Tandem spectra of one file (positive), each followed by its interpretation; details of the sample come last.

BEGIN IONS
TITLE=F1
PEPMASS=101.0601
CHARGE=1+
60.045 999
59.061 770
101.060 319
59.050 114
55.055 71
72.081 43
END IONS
Best ion formula, uncertain: C5H9O2+. May be an in-source fragment. Some main peaks are unassigned, so the spectrum may be mixed. tR 636 s.

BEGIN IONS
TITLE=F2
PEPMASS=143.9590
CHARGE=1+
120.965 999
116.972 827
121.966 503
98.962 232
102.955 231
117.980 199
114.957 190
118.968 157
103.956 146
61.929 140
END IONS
Likely inorganic or metal-containing ion. tR 839 s.

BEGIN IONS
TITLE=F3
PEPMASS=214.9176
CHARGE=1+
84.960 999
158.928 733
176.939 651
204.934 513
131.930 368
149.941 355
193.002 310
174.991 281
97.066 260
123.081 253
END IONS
Likely inorganic or metal-containing ion. tR 843 s.

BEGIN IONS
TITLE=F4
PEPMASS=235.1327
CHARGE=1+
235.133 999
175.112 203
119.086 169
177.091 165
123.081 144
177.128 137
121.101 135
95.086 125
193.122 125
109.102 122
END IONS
C14H19O3+; most likely C14H18O3 as [M+H]+. No structure assigned. tR 625 s.
Peak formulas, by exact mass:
- m/z 95.086 C7H11+
- m/z 109.102 C8H13+
- m/z 119.086 C9H11+
- m/z 121.101 C9H13+
- m/z 123.081 C8H11O+
- m/z 175.112 C12H15O+ loss of C2H4O2
- m/z 177.091 C11H13O2+ loss of C3H6O
- m/z 177.128 C12H17O+ loss of C2H2O2
- m/z 193.122 C12H17O2+ loss of C2H2O
- m/z 235.133 C14H19O3+ precursor

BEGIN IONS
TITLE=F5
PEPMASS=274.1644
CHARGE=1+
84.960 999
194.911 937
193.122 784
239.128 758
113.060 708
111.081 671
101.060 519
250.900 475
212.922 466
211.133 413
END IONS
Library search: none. No formula scored well. Neutral losses: H2O + NH3 to 239.128. Low-mass fragments fit 113.060 C6H9O2+, 111.081 C7H11O+, 101.060 C5H9O2+. tR 840 s.

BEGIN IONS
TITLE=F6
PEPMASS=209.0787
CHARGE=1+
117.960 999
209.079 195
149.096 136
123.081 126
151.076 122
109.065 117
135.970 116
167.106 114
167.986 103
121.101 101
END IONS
Best ion formula, uncertain: C9H14NaO4+. May be an in-source fragment. Some main peaks are unassigned, so the spectrum may be mixed. tR 853 s.

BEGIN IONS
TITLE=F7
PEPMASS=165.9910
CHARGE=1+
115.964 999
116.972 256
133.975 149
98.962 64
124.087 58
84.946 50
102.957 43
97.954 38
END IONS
Likely inorganic or metal-containing ion. tR 838 s.

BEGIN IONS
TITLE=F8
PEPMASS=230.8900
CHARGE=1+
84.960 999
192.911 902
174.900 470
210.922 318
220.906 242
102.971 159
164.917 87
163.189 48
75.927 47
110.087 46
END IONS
Likely inorganic or metal-containing ion. tR 861 s.

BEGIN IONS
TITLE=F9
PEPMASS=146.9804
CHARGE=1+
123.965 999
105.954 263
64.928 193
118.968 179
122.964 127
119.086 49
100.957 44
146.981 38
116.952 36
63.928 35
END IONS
Likely inorganic or metal-containing ion. tR 839 s.

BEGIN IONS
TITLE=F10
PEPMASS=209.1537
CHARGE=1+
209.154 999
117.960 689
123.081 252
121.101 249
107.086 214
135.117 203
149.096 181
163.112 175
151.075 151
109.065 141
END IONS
Ion formula C13H21O2+; adduct and structure open. tR 629 s.
Peak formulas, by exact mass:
- m/z 107.086 C8H11+
- m/z 109.065 C7H9O+
- m/z 121.101 C9H13+ loss of C4H8O2
- m/z 123.081 C8H11O+ loss of C5H10O
- m/z 135.117 C10H15+ loss of C3H6O2
- m/z 149.096 C10H13O+ loss of C3H8O
- m/z 151.075 C9H11O2+ loss of C4H10
- m/z 163.112 C11H15O+ loss of C2H6O
- m/z 209.154 C13H21O2+ precursor
Possible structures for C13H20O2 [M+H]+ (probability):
- CC(=O)C=CC12OC1(C)CCCC2(C)C 0.12
- none of these 0.88

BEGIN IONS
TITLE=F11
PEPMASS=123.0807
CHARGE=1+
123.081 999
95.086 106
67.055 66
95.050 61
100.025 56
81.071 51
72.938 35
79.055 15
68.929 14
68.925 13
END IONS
C8H11O+; most likely C8H10O as [M+H]+. No structure assigned. tR 957 s.
Peak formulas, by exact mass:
- m/z 67.055 C5H7+ loss of C3H4O
- m/z 79.055 C6H7+ loss of C2H4O
- m/z 81.071 C6H9+ loss of C2H2O
- m/z 95.050 C6H7O+ loss of C2H4
- m/z 95.086 C7H11+ loss of CO
- m/z 123.081 C8H11O+ precursor
Possible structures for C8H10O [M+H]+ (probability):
- 4-Ethylphenol, CCc1ccc(O)cc1 0.03
- 1-Phenylethanol, CC(O)c1ccccc1 0.03
- 2-Ethylphenol, CCc1ccccc1O 0.03
- 2-Methylbenzyl alcohol, Cc1ccccc1CO 0.03
- none of these 0.88

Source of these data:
MS platform: Q Exactive
Sample metadata: method: C18 RP-UHPLC, positive LC-MS/MS, Q Exactive; run type: blank
Data set: SEED - Hyperbaric Follow-Up Nov 2020
